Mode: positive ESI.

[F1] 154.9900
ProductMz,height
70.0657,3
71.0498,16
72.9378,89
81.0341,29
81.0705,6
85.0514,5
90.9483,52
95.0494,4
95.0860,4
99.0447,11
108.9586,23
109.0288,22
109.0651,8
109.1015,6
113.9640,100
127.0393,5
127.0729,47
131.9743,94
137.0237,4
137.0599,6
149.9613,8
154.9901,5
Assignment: Likely inorganic or metal-containing ion. (p = 0.80). Retention time: 0.7 min.

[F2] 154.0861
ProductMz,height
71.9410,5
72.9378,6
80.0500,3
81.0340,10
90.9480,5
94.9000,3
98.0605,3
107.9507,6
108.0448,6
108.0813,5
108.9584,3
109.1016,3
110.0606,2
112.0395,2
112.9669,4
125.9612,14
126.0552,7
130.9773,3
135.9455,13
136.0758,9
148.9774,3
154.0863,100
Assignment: Ion formula C8H12NO2+; adduct and structure open. This scan alone may not settle the call. Retention time: 0.7 min.

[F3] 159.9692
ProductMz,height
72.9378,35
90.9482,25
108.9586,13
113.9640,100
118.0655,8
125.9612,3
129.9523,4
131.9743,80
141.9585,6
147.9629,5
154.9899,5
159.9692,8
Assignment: Likely inorganic or metal-containing ion. (p = 0.80). Retention time: 1.0 min.

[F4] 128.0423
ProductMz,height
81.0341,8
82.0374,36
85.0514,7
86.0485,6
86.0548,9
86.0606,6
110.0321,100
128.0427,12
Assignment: Ion formula C6H7O3+; adduct and structure open. The selected precursor is its M+1 isotope peak. Retention time: 1.0 min.

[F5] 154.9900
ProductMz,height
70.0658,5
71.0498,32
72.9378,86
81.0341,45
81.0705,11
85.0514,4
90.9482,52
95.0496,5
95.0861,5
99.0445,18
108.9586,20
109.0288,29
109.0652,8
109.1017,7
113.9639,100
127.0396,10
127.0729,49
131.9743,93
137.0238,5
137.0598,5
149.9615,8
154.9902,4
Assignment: Likely inorganic or metal-containing ion. (p = 0.80). Retention time: 1.1 min.

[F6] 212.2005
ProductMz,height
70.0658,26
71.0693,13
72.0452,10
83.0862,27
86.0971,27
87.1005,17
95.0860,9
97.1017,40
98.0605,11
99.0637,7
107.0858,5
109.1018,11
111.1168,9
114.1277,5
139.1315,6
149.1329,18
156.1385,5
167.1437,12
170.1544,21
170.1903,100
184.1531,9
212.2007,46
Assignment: Ion C13H26NO+, likely [M+H]+ of C13H25NO; structure open. (p = 0.82). Retention time: 1.1 min.
Peaks: 70.0658 = C4H8N+; 72.0452 = C3H6NO+; 83.0862 = C6H11+; 86.0971 = C5H12N+; 95.0860 = C7H11+; 97.1017 = C7H13+; 98.0605 = C5H8NO+; 107.0858 = C8H11+; 109.1018 = C8H13+; 111.1168 = C8H15+; 114.1277 = C7H16N+; 149.1329 = C11H17+; 156.1385 = C9H18NO+; 167.1437 = C11H19O+; 170.1544 = C10H20NO+; 170.1903 = C11H24N+; 212.2007 = C13H26NO+ precursor
Structure candidates for C13H25NO [M+H]+, most likely first: N-undec-10-enylacetamide, C=CCCCCCCCCCNC(C)=O: 0.16; not listed: 0.84

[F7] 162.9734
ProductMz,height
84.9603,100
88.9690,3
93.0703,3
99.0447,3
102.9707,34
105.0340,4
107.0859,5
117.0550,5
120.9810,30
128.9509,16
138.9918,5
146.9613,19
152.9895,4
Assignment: Likely inorganic or metal-containing ion. (p = 0.80). Retention time: 1.3 min.

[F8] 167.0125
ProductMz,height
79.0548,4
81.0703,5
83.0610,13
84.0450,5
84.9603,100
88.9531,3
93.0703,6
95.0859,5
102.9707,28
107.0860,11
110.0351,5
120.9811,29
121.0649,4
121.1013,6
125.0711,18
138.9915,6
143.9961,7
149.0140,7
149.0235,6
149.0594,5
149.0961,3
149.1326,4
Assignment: No confident formula. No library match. Retention time: 1.3 min.

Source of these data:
Mass spectrometer: Q Exactive
Run type: blank
Data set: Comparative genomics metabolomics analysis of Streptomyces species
